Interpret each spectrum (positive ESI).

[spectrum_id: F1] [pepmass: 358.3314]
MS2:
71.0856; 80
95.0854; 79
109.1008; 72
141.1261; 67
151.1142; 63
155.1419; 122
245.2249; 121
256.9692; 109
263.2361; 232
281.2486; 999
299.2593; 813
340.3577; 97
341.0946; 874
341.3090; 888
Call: Best ion formula, uncertain: C21H44NO3+. Another ion of the same compound would help confirm this. It comes off at 213 s.

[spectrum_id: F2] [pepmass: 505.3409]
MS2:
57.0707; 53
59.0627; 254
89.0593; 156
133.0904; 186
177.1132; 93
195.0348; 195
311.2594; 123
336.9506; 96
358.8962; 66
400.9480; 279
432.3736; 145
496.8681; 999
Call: Low-mass fragments fit 89.0593 C4H9O2+, 57.0707 C4H9+. Often a marker: 89.0593 (polyethylene glycol unit); isomers are possible. No confident formula. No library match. It comes off at 228 s.

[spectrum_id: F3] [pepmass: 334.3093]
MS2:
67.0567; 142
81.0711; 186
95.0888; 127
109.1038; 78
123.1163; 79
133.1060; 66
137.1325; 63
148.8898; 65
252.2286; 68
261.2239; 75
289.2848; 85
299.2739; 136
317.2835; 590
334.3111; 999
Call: Composition C22H40NO+; not identified further. It comes off at 201 s.

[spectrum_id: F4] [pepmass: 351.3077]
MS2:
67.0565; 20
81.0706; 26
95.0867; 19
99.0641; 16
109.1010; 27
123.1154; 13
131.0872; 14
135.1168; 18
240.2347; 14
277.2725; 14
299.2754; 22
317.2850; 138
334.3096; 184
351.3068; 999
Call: Low-mass fragments fit 135.1168 C10H15+, 109.1010 C8H13+, 81.0706 C6H9+. No confident formula. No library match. It comes off at 198 s.

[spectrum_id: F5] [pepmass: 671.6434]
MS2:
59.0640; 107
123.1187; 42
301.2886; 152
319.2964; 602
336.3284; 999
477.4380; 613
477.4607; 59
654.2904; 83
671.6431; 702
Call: Best ion formula, uncertain: C44H83N2O2+. Another ion of the same compound would help confirm this. It comes off at 236 s.

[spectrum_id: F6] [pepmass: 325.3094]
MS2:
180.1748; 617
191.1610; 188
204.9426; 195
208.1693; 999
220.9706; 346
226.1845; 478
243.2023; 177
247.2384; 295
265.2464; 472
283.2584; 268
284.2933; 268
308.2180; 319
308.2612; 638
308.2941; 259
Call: No confident formula. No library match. It comes off at 206 s.

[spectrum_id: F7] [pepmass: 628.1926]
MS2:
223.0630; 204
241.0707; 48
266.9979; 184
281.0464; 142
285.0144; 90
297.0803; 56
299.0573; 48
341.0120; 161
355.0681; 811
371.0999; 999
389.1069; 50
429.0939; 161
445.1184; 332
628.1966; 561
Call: Reads as siloxane background ion. Confidence 0.95. It comes off at 242 s.

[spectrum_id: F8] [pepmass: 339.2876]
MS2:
98.9764; 348
158.9976; 557
159.0306; 63
177.0075; 117
219.0204; 194
219.0540; 104
237.0327; 103
237.2186; 56
251.2370; 982 "C17H31O+ (loss of C4H8O2)"
256.9644; 223
279.0729; 95
279.2308; 999 "C18H31O2+ (loss of C3H8O)"
297.2409; 90
339.2912; 361 "C21H39O3+ precursor"
Call: Best ion formula, uncertain: C21H39O3+. This spectrum alone may not be enough to confirm it. Confidence 0.54. It comes off at 221 s.

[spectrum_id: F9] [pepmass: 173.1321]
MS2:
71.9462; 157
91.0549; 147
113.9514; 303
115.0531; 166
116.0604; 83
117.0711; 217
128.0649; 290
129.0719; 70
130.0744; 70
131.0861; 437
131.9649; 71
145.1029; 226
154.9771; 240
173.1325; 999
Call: Best ion formula, uncertain: C13H17+. A better scan would help confirm this. It comes off at 185 s.

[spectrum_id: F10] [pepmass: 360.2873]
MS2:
105.0343; 271 "C7H5O+"
128.9530; 122
131.0901; 60
136.9290; 87
159.1161; 58 "C12H15+"
163.0760; 999 "C10H11O2+"
214.9522; 122
258.9706; 59
277.9525; 77
343.0977; 308
343.1449; 74
343.1621; 223
343.2144; 240
360.2895; 400 "C23H38NO2+ precursor"
Call: Best ion formula, uncertain: C23H38NO2+. A better scan would help confirm this. Confidence 0.74. It comes off at 235 s.

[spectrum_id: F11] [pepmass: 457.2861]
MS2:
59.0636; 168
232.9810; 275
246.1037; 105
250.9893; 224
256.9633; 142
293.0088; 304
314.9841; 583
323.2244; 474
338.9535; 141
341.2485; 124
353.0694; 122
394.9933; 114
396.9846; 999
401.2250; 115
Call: Mass differences fit C4H8 to 401.2250. No confident formula. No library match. It comes off at 228 s.

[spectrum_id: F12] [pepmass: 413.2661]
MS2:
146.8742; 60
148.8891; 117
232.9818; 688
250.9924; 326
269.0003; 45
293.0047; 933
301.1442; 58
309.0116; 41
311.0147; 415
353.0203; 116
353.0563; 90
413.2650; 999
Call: Best ion formula, uncertain: C24H38NaO4+. Much of the strong signal is not assigned to this ion. It comes off at 237 s.

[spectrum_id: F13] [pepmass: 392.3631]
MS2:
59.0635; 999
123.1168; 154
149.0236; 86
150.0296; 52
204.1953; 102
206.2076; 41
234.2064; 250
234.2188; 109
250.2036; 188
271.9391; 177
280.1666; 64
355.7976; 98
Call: Low-mass fragments fit 150.0296 C6H4N3O2+, 123.1168 C9H15+. No confident formula. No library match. It comes off at 202 s.

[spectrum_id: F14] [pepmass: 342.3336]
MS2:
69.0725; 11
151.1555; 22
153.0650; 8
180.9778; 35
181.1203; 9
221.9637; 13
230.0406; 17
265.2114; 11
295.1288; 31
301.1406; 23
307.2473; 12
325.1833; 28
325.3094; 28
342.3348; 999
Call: Best ion formula, uncertain: C21H44NO2+. A better scan would help confirm this. It comes off at 234 s.

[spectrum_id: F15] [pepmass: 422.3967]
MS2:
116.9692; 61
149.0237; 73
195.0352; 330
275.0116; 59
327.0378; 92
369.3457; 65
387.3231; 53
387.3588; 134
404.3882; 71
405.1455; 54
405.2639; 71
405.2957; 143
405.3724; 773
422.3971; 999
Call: Mass differences fit NH3 to 405.3724. No confident formula. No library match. It comes off at 258 s.

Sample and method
Organism or sample type: Mus musculus
Health: diabetic
Material: Retina
Method: positive ion mode
Genotype: db/db diabetic
Dataset: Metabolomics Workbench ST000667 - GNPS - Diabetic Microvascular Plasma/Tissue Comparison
